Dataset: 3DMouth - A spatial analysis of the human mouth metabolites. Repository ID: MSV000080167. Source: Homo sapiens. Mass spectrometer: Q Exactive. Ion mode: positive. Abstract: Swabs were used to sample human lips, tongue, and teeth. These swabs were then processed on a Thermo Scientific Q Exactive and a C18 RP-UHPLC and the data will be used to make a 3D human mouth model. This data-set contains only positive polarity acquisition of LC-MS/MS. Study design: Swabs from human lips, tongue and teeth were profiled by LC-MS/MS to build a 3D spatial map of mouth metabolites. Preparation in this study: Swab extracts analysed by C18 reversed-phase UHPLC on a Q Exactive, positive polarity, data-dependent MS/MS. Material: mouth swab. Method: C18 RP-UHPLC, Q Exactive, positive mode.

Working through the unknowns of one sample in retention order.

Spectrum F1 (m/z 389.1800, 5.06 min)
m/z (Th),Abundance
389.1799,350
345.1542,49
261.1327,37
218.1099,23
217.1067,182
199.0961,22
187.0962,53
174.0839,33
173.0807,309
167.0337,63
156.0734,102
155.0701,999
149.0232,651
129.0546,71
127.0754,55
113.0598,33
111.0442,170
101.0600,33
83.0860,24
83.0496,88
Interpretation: Tentatively 1,4,7,14,17-pentaoxacyclotricosane-8,13,18,23-tetrone, O=C1CCCCC(=O)OCCOC(=O)CCCCC(=O)OCCOCCO1 (C18H28O9, [M+H]+). Estimated probability 0.65.
Peak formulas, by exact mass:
  83.0496 C5H7O+
  111.0442 C6H7O2+
  127.0754 C7H11O2+
  129.0546 C6H9O3+
  149.0232 C8H5O3+
  167.0337 C8H7O4+
  187.0962 C9H15O4+
  217.1067 C10H17O5+
  345.1542 C16H25O8+ (C2H4O lost)
  389.1799 C18H29O9+ precursor
Ranked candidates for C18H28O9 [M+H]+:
  0.65 1,4,7,14,17-pentaoxacyclotricosane-8,13,18,23-tetrone, O=C1CCCCC(=O)OCCOC(=O)CCCCC(=O)OCCOCCO1
  0.35 none of these

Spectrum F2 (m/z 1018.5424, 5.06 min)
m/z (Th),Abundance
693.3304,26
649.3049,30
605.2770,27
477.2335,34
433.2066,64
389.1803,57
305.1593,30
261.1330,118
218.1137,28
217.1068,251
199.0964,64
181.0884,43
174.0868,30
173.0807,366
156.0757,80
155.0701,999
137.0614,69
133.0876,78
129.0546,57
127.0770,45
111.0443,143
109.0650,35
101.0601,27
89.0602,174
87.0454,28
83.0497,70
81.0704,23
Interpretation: Ion formula probably C46H84NO23+. Estimated probability 0.58.
Peak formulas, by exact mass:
  83.0497 C5H7O+
  89.0602 C4H9O2+
  111.0443 C6H7O2+
  127.0770 C7H11O2+
  129.0546 C6H9O3+
  133.0876 C6H13O3+
  137.0614 C8H9O2+
  199.0964 C10H15O4+
  217.1068 C10H17O5+
  261.1330 C12H21O6+
  389.1803 C18H29O9+

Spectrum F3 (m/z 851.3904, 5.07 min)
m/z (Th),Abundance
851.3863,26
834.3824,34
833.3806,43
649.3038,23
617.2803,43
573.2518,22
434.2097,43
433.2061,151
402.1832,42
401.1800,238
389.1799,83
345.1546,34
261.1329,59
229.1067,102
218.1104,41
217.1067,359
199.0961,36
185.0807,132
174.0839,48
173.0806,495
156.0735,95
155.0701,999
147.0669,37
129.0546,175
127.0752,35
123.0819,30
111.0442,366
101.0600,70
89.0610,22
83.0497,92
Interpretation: Ion formula probably C39H63O20+. Estimated probability 0.69.
Peak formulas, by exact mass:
  83.0497 C5H7O+
  101.0600 C5H9O2+
  111.0442 C6H7O2+
  129.0546 C6H9O3+
  185.0807 C9H13O4+
  217.1067 C10H17O5+
  229.1067 C11H17O5+
  261.1329 C12H21O6+
  617.2803 C29H45O14+
  833.3806 C39H61O19+ (H2O lost)
  851.3863 C39H63O20+ precursor

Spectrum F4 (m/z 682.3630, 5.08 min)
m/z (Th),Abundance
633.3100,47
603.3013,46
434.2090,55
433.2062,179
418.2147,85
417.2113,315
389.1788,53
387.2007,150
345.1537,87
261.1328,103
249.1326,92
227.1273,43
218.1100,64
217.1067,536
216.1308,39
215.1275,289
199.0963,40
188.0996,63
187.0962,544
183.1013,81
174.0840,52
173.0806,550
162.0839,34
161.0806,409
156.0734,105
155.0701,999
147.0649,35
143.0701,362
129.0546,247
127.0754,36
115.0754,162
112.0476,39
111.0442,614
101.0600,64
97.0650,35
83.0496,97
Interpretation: C31H56NO15+; most likely C31H52O15 as [M+NH4]+. No structure assigned. Estimated probability 0.82.
Peak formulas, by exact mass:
  83.0496 C5H7O+
  101.0600 C5H9O2+
  111.0442 C6H7O2+
  115.0754 C6H11O2+
  129.0546 C6H9O3+
  143.0701 C7H11O3+
  161.0806 C7H13O4+
  183.1013 C10H15O3+
  187.0962 C9H15O4+
  215.1275 C11H19O4+
  217.1067 C10H17O5+
  227.1273 C12H19O4+
  249.1326 C11H21O6+
  261.1328 C12H21O6+
  345.1537 C16H25O8+
  387.2007 C19H31O8+
  389.1788 C18H29O9+
  417.2113 C20H33O9+
  433.2062 C20H33O10+
  603.3013 C29H47O13+ (C2H9NO2 lost)
  633.3100 C30H49O14+ (CH7NO lost)

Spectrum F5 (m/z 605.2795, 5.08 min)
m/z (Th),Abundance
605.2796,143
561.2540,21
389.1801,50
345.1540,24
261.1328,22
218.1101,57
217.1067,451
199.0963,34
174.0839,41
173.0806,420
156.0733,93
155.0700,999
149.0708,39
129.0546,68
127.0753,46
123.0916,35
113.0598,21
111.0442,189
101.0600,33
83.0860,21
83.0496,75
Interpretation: C28H45O14+; most likely C28H44O14 as [M+H]+. No structure assigned. Estimated probability 0.71.
Peak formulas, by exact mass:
  83.0496 C5H7O+
  111.0442 C6H7O2+
  127.0753 C7H11O2+
  129.0546 C6H9O3+
  217.1067 C10H17O5+
  389.1801 C18H29O9+
  605.2796 C28H45O14+ precursor

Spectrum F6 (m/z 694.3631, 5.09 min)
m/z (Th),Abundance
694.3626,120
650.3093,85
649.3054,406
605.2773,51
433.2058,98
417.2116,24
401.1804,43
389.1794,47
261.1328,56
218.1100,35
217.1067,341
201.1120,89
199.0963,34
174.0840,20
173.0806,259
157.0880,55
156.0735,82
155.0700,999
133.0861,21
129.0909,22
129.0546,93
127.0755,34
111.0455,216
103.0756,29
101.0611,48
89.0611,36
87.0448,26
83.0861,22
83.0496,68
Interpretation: Losses from the precursor: C2H7N to 649.3054. Tentative formulas, best first: C32H56NO15+ 0.27.

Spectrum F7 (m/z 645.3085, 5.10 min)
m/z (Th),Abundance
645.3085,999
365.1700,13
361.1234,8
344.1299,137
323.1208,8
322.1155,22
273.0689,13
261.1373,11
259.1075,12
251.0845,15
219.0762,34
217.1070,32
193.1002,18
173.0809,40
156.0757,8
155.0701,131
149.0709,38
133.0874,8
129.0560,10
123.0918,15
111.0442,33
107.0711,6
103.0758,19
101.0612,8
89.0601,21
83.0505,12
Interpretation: C29H50NaO14+; most likely C29H50O14 as [M+Na]+. No structure assigned. This ion alone may not settle the call. Estimated probability 0.82.
Peak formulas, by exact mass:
  83.0505 C5H7O+
  89.0601 C4H9O2+
  101.0612 C5H9O2+
  103.0758 C5H11O2+
  107.0711 C4H11O3+
  111.0442 C6H7O2+
  129.0560 C6H9O3+
  133.0874 C6H13O3+
  645.3085 C29H50NaO14+ precursor

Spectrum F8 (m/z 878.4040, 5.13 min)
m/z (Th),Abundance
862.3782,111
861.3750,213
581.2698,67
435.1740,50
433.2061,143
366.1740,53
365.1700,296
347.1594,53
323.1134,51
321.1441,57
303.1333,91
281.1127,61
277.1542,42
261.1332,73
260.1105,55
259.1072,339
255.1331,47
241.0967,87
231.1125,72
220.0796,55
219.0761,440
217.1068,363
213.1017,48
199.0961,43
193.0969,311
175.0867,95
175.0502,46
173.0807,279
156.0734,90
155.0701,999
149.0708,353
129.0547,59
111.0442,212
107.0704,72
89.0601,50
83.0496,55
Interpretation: Ion formula probably C41H60N5O16+. Estimated probability 0.58.
Peak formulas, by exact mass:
  83.0496 C5H7O+
  89.0601 C4H9O2+
  107.0704 C4H11O3+
  111.0442 C6H7O2+
  129.0547 C6H9O3+
  149.0708 C8H9N2O+
  175.0502 C9H7N2O2+
  175.0867 C10H11N2O+
  193.0969 C10H13N2O2+
  213.1017 C13H13N2O+
  219.0761 C11H11N2O3+
  231.1125 C13H15N2O2+
  241.0967 C14H13N2O2+
  861.3750 C41H57N4O16+ (NH3 lost)
  862.3782 C40H56N5O16+ (CH4 lost)

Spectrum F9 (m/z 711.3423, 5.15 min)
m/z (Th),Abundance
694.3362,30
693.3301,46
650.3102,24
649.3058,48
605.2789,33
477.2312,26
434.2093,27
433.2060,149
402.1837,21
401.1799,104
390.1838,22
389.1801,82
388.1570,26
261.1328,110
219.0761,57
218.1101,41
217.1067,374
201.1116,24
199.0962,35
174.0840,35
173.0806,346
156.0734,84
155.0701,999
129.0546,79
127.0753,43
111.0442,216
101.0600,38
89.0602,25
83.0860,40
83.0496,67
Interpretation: Ion formula probably C32H55O17+. Estimated probability 0.55.
Peak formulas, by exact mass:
  83.0496 C5H7O+
  111.0442 C6H7O2+
  127.0753 C7H11O2+
  129.0546 C6H9O3+
  217.1067 C10H17O5+
  261.1328 C12H21O6+
  401.1799 C19H29O9+
  433.2060 C20H33O10+
  649.3058 C30H49O15+ (C2H6O2 lost)
  693.3301 C32H53O16+ (H2O lost)

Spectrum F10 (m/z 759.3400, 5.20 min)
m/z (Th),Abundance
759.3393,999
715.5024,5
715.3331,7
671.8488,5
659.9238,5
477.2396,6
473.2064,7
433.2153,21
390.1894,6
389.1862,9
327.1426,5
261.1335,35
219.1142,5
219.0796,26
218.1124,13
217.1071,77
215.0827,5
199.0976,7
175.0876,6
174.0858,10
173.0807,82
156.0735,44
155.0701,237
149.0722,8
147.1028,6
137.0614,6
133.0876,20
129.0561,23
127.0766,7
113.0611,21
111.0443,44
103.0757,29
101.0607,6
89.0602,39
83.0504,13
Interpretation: C34H56NaO17+; most likely C34H56O17 as [M+Na]+. No structure assigned. This ion alone may not settle the call. Estimated probability 0.76.
Peak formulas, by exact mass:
  83.0504 C5H7O+
  89.0602 C4H9O2+
  103.0757 C5H11O2+
  111.0443 C6H7O2+
  113.0611 C6H9O2+
  129.0561 C6H9O3+
  133.0876 C6H13O3+
  433.2153 C22H34NaO7+
  759.3393 C34H56NaO17+ precursor

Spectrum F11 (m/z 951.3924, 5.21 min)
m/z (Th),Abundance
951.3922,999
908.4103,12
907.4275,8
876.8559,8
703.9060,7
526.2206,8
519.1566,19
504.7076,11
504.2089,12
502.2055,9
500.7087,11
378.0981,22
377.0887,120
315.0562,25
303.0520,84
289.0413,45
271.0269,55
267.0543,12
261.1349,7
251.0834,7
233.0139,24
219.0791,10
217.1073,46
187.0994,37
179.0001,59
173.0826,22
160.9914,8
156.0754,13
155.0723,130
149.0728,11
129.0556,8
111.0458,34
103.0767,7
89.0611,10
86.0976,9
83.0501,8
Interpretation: Fragments with one fitting formula: 111.0458 C6H7O2+, 89.0611 C4H9O2+, 86.0976 C5H12N+.

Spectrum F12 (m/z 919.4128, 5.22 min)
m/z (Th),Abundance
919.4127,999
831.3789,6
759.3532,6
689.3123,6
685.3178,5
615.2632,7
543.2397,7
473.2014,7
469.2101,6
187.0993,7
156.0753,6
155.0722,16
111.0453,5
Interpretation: C41H68NaO21+; most likely C41H68O21 as [M+Na]+. No structure assigned. This ion alone may not settle the call. Estimated probability 0.84.
Peak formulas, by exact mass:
  111.0453 C6H7O2+
  685.3178 C26H53O20+
  689.3123 C25H53O21+
  919.4127 C41H68NaO21+ precursor

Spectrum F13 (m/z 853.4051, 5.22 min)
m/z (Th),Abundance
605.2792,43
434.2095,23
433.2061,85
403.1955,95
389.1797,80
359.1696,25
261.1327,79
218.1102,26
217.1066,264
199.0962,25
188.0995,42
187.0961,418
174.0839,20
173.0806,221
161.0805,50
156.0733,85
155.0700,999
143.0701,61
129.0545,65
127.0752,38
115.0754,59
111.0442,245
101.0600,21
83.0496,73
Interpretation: Ion formula probably C39H65O20+. Estimated probability 0.54.
Peak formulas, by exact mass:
  83.0496 C5H7O+
  111.0442 C6H7O2+
  115.0754 C6H11O2+
  129.0545 C6H9O3+
  143.0701 C7H11O3+
  161.0805 C7H13O4+
  187.0961 C9H15O4+
  217.1066 C10H17O5+
  261.1327 C12H21O6+
  605.2792 C28H45O14+
Ranked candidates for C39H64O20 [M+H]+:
  0.11 COC(=O)CCCCC(=O)OCCOCCOC(=O)CCCCC(=O)OCCOCCOC(=O)CCCCC(=O)OCCOCCOC(=O)CCCCC(=O)OCCO (in silico)
  0.89 none of these

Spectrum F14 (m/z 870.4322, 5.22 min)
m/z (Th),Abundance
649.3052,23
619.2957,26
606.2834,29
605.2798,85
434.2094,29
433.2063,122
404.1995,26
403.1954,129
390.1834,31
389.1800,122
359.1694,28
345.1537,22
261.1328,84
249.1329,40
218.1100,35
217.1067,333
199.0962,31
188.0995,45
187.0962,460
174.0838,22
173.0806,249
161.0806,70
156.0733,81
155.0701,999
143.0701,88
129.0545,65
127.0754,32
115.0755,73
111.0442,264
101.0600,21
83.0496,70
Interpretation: C39H68NO20+; most likely C39H64O20 as [M+NH4]+. No structure assigned. Estimated probability 0.77.
Peak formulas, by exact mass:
  83.0496 C5H7O+
  111.0442 C6H7O2+
  115.0755 C6H11O2+
  129.0545 C6H9O3+
  143.0701 C7H11O3+
  161.0806 C7H13O4+
  187.0962 C9H15O4+
  217.1067 C10H17O5+
  249.1329 C11H21O6+
  261.1328 C12H21O6+
  605.2798 C28H45O14+
Ranked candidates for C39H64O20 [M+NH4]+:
  0.13 COC(=O)CCCCC(=O)OCCOCCOC(=O)CCCCC(=O)OCCOCCOC(=O)CCCCC(=O)OCCOCCOC(=O)CCCCC(=O)OCCO (in silico)
  0.87 none of these

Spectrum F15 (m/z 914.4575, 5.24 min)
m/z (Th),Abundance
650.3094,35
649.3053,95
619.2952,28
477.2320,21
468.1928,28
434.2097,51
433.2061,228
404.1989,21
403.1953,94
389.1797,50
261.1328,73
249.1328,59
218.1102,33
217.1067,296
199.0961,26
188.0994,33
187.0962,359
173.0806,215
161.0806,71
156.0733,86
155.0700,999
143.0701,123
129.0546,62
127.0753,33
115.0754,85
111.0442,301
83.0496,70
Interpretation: C41H72NO21+; most likely C41H68O21 as [M+NH4]+. No structure assigned. Estimated probability 0.90.
Peak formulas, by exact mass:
  83.0496 C5H7O+
  111.0442 C6H7O2+
  115.0754 C6H11O2+
  129.0546 C6H9O3+
  143.0701 C7H11O3+
  161.0806 C7H13O4+
  187.0962 C9H15O4+
  217.1067 C10H17O5+
  249.1328 C11H21O6+
  261.1328 C12H21O6+
  649.3053 C30H49O15+
